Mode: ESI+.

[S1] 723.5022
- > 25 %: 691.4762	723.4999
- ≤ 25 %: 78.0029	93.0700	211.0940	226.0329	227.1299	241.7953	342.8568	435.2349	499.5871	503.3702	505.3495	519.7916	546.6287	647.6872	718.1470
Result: Likely formula C39H72O10 ([M+Na]+, ion C39H72NaO10+). Likely class: Glycerolipids. This scan alone may not settle the call. RT 12.9 min.
Peak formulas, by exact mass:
m/z 93.0700 C7H9+
m/z 211.0940 C9H16NaO4+
m/z 435.2349 C22H36NaO7+
m/z 503.3702 C29H52NaO5+
m/z 505.3495 C28H50NaO6+
m/z 691.4762 C38H68NaO9+ (loss of CH4O)
m/z 723.4999 precursor

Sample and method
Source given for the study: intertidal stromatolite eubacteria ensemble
Instrument: Q Exactive
This injection: setting: stromatolite barrage pool; method: C18 reverse phase, positive ESI, Q Exactive; material: pool water (dissolved organic matter); site: S6
Data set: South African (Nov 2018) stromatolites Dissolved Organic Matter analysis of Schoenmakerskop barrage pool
